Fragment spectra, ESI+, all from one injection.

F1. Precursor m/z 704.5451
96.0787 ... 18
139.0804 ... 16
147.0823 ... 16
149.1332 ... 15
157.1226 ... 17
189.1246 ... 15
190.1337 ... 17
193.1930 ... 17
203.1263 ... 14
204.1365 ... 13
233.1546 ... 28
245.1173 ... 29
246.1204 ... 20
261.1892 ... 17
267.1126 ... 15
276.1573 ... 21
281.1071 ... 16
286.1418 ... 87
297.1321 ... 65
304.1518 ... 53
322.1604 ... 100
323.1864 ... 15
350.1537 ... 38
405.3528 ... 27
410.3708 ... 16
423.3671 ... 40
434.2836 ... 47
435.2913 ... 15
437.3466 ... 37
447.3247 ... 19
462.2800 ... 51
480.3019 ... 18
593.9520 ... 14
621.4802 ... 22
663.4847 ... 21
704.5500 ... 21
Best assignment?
Best ion formula, uncertain: C42H74NO7+. This scan alone may not settle the call. Elutes at 612 s.

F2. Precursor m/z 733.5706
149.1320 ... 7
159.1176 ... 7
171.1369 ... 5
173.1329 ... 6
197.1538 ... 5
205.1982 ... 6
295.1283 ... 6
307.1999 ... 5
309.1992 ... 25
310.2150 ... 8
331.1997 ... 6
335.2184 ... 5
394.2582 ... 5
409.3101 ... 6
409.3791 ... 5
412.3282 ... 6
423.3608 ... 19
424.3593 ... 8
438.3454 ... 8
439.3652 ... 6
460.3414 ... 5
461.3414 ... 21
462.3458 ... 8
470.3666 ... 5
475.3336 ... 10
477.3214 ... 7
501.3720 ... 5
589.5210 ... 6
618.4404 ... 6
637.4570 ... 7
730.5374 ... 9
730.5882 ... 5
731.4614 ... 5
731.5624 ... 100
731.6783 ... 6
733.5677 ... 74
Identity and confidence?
Small ions: 173.1329 C13H17+, 159.1176 C12H15+. No confident formula. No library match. Elutes at 616 s.

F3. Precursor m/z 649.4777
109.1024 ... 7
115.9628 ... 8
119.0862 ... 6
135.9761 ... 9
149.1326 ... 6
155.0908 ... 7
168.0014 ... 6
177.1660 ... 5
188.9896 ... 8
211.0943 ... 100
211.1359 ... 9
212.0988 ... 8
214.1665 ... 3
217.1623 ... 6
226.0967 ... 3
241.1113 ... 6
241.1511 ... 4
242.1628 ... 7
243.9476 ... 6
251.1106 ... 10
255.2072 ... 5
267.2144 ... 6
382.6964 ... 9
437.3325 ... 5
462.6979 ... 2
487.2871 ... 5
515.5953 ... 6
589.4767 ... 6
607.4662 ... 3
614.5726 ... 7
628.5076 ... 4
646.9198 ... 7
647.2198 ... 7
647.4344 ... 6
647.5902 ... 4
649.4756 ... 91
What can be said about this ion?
Small ions: 149.1326 C11H17+, 119.0862 C9H11+, 109.1024 C8H13+. No confident formula. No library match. Elutes at 619 s.

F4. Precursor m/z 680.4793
147.1200 ... 2
280.2584 ... 3
307.0821 ... 3
313.2068 ... 2
331.2494 ... 3
337.9758 ... 3
383.1377 ... 5
414.1337 ... 2
421.6978 ... 3
439.2007 ... 30 C26H32O4P+
439.2477 ... 4
439.3022 ... 4
440.2091 ... 12 C26H33O4P+•
441.2111 ... 2
484.7614 ... 2
495.2654 ... 100 C30H40O4P+
495.3554 ... 2
496.2703 ... 24
497.2636 ... 6
551.2615 ... 5
551.3300 ... 59 C34H48O4P+
552.3300 ... 31
553.3433 ... 10 C34H50O4P+
554.3228 ... 2
570.5250 ... 2
607.1015 ... 2
607.3957 ... 53 C38H56O4P+
608.2897 ... 2
608.3934 ... 17
609.3994 ... 6
636.4714 ... 4
663.4611 ... 26
664.4659 ... 16 C42H65O4P+•
677.3997 ... 3
677.4291 ... 4
678.4021 ... 3
Which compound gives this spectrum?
Likely Tris(2,4-di-tert-butylphenyl)phosphate, CC(C)(C)c1ccc(OP(=O)(Oc2ccc(C(C)(C)C)cc2C(C)(C)C)Oc2ccc(C(C)(C)C)cc2C(C)(C)C)c(C(C)(C)C)c1 (C42H63O4P, [M+NH4]+). Confidence 0.78. Elutes at 622 s.
Possible structures for C42H63O4P [M+NH4]+ (probability): Tris(2,4-di-tert-butylphenyl)phosphate, CC(C)(C)c1ccc(OP(=O)(Oc2ccc(C(C)(C)C)cc2C(C)(C)C)Oc2ccc(C(C)(C)C)cc2C(C)(C)C)c(C(C)(C)C)c1 (78%) | other (22%)

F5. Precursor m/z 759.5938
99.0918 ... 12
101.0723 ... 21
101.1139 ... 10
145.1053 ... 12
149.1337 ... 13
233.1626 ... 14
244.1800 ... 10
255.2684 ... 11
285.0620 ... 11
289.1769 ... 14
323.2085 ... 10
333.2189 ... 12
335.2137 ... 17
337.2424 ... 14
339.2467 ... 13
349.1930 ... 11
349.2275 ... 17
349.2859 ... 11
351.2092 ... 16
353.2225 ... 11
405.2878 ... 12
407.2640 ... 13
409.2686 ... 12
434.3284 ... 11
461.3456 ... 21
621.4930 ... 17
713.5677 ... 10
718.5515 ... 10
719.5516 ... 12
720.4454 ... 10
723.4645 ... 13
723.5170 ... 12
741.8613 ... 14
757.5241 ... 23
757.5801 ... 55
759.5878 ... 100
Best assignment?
Small ions: 149.1337 C11H17+, 99.0918 C5H11N2+. No confident formula. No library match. Elutes at 625 s.

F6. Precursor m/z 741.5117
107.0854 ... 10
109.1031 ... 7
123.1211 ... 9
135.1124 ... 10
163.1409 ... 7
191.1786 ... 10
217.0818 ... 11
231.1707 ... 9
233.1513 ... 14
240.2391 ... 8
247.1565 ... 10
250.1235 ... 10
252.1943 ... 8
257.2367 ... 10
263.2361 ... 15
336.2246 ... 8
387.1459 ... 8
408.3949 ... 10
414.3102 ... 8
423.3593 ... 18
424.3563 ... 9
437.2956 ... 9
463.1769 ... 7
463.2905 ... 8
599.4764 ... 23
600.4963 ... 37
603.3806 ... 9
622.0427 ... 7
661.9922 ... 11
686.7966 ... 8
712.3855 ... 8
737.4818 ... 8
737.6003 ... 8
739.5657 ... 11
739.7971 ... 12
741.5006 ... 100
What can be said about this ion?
Neutral losses: C2H8NO4P to 600.4963. Small ions: 135.1124 C5H15N2O2+, 107.0854 C8H11+. No confident formula. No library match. Elutes at 626 s.

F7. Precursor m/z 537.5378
95.0950 ... 3
115.9658 ... 4
150.1026 ... 3
153.1265 ... 2
208.8848 ... 1
229.0520 ... 1
239.2262 ... 2
254.2428 ... 4
256.2599 ... 2
281.1365 ... 2
281.2984 ... 14
282.2787 ... 100 C18H36NO+
282.3523 ... 1
283.1940 ... 1
283.2810 ... 11
284.1927 ... 1
299.3049 ... 11 C18H39N2O+
300.3090 ... 1
308.2044 ... 2
318.7910 ... 2
336.8032 ... 3
363.8166 ... 2
381.2220 ... 2
407.9146 ... 2
441.3374 ... 2
477.0105 ... 2
512.9983 ... 4
534.3322 ... 1
Best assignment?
Likely formula C34H68N2O2 ([M+H]+, ion C34H69N2O2+). This scan alone may not settle the call. Confidence 0.93. Elutes at 627 s.
Possible structures for C34H68N2O2 [M+H]+ (probability): N-[2-(hexadecanoylamino)ethyl]hexadecanamide, CCCCCCCCCCCCCCCC(=O)NCCNC(=O)CCCCCCCCCCCCCCC (45%) | other (55%)

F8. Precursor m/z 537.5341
126.9564 ... 3
253.1250 ... 2
254.2408 ... 5
269.2184 ... 4
279.7467 ... 2
281.2957 ... 21 C18H37N2+
282.2794 ... 100 C18H36NO+
283.2794 ... 12
299.3070 ... 20 C18H39N2O+
310.3037 ... 2
310.3397 ... 2
311.3365 ... 2
319.7954 ... 3
336.7911 ... 2
337.8153 ... 2
408.7837 ... 4
453.7903 ... 2
493.2911 ... 1
493.4419 ... 2
496.9993 ... 4
500.2709 ... 2
Identity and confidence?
Likely formula C34H68N2O2 ([M+H]+, ion C34H69N2O2+). This scan alone may not settle the call. Confidence 0.93. Elutes at 627 s.
Possible structures for C34H68N2O2 [M+H]+ (probability): N-[2-(hexadecanoylamino)ethyl]hexadecanamide, CCCCCCCCCCCCCCCC(=O)NCCNC(=O)CCCCCCCCCCCCCCC (45%) | other (55%)

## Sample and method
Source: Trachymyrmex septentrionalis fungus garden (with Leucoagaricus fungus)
MS platform: maXis
Sample metadata: method: UPLC C18 reversed phase, maXis Q-TOF, ESI positive; extract: dichloromethane-methanol 2:1; latitude and longitude as deposited: 34.68 N, 78.60 W; health: healthy; material: fungus garden; setting: North Carolina (colony collection site)
Dataset: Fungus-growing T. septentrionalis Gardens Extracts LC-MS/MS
